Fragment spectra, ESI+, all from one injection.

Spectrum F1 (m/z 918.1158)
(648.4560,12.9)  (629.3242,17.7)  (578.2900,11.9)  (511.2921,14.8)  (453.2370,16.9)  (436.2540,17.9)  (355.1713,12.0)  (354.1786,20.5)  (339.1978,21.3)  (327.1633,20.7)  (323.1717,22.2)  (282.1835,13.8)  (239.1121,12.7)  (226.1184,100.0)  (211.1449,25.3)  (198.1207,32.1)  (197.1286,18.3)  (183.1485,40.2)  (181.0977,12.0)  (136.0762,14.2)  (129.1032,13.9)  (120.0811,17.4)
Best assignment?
Fragments with one fitting formula: 136.0762 C8H10NO+, 120.0811 C8H10N+. Possible markers: 120.0811 (phenylalanine immonium). RT = 5.0 min

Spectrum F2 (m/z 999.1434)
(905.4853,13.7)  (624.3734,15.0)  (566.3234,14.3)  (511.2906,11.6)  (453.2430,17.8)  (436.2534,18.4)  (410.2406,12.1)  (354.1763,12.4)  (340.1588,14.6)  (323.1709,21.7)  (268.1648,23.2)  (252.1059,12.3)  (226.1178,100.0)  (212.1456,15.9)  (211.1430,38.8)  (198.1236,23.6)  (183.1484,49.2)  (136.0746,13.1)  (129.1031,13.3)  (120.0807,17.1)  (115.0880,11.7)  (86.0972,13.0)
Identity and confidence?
Fragments with one fitting formula: 129.1031 C6H13N2O+, 120.0807 C8H10N+, 86.0972 C5H12N+. Possible markers: 120.0807 (phenylalanine immonium). RT = 5.0 min

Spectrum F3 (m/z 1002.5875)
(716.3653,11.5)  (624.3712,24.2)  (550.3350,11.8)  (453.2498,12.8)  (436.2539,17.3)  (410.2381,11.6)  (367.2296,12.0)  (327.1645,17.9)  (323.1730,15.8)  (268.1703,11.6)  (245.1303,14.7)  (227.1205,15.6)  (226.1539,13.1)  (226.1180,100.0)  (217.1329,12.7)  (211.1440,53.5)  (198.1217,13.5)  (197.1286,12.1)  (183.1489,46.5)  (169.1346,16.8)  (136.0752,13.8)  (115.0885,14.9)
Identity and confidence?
Not annotated. RT = 5.0 min

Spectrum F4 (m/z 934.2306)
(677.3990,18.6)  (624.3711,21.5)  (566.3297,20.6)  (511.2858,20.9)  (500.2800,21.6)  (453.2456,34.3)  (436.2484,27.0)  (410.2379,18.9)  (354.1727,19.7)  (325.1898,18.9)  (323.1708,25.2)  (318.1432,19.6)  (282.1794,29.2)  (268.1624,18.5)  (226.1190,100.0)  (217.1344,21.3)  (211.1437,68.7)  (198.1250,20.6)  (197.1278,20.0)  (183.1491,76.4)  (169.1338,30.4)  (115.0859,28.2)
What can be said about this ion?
Fragments with one fitting formula: 169.1338 C9H17N2O+, 115.0859 C5H11N2O+. RT = 5.0 min

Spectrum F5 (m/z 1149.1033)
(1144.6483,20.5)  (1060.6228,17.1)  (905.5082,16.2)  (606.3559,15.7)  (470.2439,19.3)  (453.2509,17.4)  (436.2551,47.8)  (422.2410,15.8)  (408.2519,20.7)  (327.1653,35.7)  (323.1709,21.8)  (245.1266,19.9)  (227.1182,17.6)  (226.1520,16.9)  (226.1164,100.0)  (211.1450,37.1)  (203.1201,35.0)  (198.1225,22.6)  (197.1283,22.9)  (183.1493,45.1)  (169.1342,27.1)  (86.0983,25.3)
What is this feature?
Fragments with one fitting formula: 169.1342 C9H17N2O+. RT = 5.2 min

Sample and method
Organism or sample type: Homo sapiens
Mass spectrometer: maXis
Clinical group: healthy
Material: breast milk
Method: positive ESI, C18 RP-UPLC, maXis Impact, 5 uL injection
Extract: methanol-water (4:1)
Keywords: breast milk, GNPS, SEED CMI
